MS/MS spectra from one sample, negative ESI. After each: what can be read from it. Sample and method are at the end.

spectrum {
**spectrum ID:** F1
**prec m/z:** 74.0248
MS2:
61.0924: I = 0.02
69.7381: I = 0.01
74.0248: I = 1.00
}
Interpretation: Best ion formula, uncertain: C2H4NO2-. This scan alone may not settle the call. It comes off at 992 s. CE 40.

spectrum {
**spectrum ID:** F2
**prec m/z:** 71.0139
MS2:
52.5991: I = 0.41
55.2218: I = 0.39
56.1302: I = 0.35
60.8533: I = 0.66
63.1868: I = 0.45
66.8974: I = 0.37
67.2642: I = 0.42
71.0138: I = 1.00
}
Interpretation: Ion formula C3H3O2-; adduct and structure open. May be an in-source fragment. Some main peaks are unassigned, so the spectrum may be mixed. It comes off at 987 s. CE 40.

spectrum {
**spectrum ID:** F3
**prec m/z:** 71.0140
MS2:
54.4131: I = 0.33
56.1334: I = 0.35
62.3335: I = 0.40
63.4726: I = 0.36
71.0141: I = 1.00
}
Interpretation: Best ion formula, uncertain: C3H3O2-. Another ion of the same compound would help confirm this. Some main peaks are unassigned, so the spectrum may be mixed. It comes off at 1005 s. CE 40.

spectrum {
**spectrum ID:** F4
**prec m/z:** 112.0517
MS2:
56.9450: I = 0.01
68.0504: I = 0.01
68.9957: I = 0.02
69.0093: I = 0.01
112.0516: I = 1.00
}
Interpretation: Ion C4H6N3O-, likely [M-H]- of C4H7N3O; structure open. It comes off at 1002 s. CE 40.

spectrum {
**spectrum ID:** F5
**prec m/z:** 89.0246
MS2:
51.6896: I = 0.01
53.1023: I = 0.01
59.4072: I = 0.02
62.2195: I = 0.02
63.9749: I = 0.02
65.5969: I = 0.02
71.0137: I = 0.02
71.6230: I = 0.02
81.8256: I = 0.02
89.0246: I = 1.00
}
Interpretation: Ion formula C3H5O3-; adduct and structure open. This scan alone may not settle the call. It comes off at 996 s. CE 40.

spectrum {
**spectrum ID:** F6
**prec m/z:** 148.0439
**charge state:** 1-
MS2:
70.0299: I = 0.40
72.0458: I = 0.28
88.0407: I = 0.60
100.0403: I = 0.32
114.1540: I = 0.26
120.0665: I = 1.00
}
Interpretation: Ion formula C5H10NO2S-; adduct and structure open. It comes off at 1006 s. CE 40.
Annotated peaks: m/z 70.0299 C3H4NO- (C2H6OS lost); m/z 72.0458 C3H6NO- (C2H4OS lost); m/z 88.0407 C3H6NO2- (C2H4S lost); m/z 100.0403 C4H6NO2- (CH4S lost)

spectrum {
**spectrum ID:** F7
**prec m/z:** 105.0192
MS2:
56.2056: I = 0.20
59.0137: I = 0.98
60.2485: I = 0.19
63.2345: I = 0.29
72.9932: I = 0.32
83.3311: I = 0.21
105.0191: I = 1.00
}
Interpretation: Ion formula C3H5O4-; adduct and structure open. Likely class: Organooxygen compounds. It comes off at 998 s. CE 40.
Annotated peaks: m/z 59.0137 C2H3O2- (CH2O2 lost); m/z 72.9932 C2HO3- (CH4O lost); m/z 105.0191 C3H5O4- (precursor)

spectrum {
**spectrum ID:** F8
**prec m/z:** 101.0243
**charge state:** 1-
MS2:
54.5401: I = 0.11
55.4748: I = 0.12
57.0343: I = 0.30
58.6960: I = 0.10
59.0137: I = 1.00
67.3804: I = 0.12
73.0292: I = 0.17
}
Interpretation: Ion formula C4H5O3-; adduct and structure open. It comes off at 1011 s. CE 40.
Annotated peaks: m/z 57.0343 C3H5O- (CO2 lost); m/z 59.0137 C2H3O2- (C2H2O lost); m/z 73.0292 C3H5O2- (CO lost)

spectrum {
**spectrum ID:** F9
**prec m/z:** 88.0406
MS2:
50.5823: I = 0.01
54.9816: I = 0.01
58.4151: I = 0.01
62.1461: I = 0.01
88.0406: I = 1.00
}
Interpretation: Ion formula C3H6NO2-; adduct and structure open. May be an in-source fragment. It comes off at 988 s. CE 40.

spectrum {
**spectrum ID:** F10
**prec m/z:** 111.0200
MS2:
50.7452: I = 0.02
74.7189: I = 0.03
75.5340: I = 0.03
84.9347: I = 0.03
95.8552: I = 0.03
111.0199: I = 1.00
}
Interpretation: Ion formula C4H3N2O2-; adduct and structure open. This scan alone may not settle the call. It comes off at 1008 s. CE 40.

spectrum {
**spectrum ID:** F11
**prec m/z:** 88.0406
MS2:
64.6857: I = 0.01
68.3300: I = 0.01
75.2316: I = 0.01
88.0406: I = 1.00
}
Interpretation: Ion formula C3H6NO2-; adduct and structure open. May be an in-source fragment. It comes off at 1000 s. CE 40.

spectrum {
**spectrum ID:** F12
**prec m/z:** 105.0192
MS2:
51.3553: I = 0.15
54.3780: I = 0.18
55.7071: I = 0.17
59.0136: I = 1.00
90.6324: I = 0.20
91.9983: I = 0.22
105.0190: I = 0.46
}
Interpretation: Ion formula C3H5O4-; adduct and structure open. It comes off at 1010 s. CE 40.
Annotated peaks: m/z 59.0136 C2H3O2- (CH2O2 lost); m/z 105.0190 C3H5O4- (precursor)

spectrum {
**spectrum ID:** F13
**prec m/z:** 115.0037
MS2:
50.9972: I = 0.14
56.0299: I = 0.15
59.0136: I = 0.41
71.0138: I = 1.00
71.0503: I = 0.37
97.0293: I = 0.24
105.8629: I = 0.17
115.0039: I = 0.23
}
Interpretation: [M-H-H2O]- of C4H6O5; best candidate, uncertain: Malic acid, O=C(O)CC(O)C(=O)O. Another ion of the same compound would help confirm this. The spectrum may be mixed. It comes off at 989 s. CE 40.
Annotated peaks: m/z 59.0136 C2H3O2- (C2O2 lost); m/z 71.0138 C3H3O2- (CO2 lost); m/z 115.0039 C4H3O4- (precursor)

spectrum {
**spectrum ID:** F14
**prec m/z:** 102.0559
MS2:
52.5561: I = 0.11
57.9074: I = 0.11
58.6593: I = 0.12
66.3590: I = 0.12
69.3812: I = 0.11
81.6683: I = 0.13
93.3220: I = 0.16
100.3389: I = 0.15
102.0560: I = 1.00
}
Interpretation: Ion formula C4H8NO2-; adduct and structure open. This scan alone may not settle the call. The spectrum may be mixed. It comes off at 1007 s. CE 40.

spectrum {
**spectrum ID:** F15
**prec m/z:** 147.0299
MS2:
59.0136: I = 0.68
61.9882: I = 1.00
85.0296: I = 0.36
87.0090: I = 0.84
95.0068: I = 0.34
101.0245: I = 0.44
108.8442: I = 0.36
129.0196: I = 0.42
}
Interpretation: Ion formula C5H7O5-; adduct and structure open. It comes off at 993 s. CE 40.
Annotated peaks: m/z 59.0136 C2H3O2- (C3H4O3 lost); m/z 85.0296 C4H5O2- (CH2O3 lost); m/z 87.0090 C3H3O3- (C2H4O2 lost); m/z 101.0245 C4H5O3- (CH2O2 lost); m/z 129.0196 C5H5O4- (H2O lost)

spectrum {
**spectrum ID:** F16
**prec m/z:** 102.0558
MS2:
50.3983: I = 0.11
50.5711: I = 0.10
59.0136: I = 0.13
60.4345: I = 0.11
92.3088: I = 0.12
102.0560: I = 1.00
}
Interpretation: Ion formula C4H8NO2-; adduct and structure open. This scan alone may not settle the call. The spectrum may be mixed. It comes off at 994 s. CE 40.

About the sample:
Organism or sample type: Homo sapiens
Mass spectrometer: Thermo Q Exactive Plus Orbitrap
Sample: clinical group: glioblastoma; material: tumor-infiltrating myeloid cells; treatment: Tumor; chromatography: HILIC; Water''s Xbridge amide (100 x 3mm, 3.5 um)
Project: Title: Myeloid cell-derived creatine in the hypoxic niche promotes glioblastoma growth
